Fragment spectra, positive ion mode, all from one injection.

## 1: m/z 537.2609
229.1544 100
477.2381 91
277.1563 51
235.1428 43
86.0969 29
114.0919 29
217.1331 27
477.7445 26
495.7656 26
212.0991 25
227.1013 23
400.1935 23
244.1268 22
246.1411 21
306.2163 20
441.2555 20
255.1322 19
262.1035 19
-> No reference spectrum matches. Formula: undetermined. Neutral losses: C2H4O2 to 477.2381. Small ions: 114.0919 C6H12NO+, 86.0969 C5H12N+. It comes off at 4.5 min.

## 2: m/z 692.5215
551.5016 100 C35H67O4+
552.5047 96
549.4860 75 C35H65O4+
550.4911 43 C31H69NO4P+
413.2581 31
553.5203 30 C35H69O4+
239.2372 24 C16H31O+
551.5752 22
283.3080 21
123.1411 20
280.8973 18
434.6747 18
107.0862 18 C8H11+
301.1400 18
248.9878 17
340.2897 17
115.9583 16
227.2444 16
-> Tentative composition C37H75NO8P+. It comes off at 7.4 min.

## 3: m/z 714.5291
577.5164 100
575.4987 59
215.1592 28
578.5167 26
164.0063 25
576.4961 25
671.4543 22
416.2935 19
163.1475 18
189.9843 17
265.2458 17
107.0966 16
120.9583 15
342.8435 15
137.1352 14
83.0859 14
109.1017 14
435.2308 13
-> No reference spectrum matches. Formula: undetermined. Small ions: 163.1475 C12H19+, 109.1017 C8H13+, 83.0859 C6H11+. It comes off at 7.4 min.

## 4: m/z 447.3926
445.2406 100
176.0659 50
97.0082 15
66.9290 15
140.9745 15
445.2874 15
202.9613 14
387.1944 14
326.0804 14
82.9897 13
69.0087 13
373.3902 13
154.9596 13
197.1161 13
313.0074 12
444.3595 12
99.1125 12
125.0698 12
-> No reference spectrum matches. Formula: undetermined. Neutral losses: C2H2O3 to 373.3902. Small ions: 69.0087 C2HN2O+. It comes off at 11.6 min.

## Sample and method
Species named by the depositors: Homo sapiens
Instrument: maXis
Preparation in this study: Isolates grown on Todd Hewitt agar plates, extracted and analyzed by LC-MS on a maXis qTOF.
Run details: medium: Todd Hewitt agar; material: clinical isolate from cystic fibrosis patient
Project: CF Strains Todd Hewitt Agar
Accession: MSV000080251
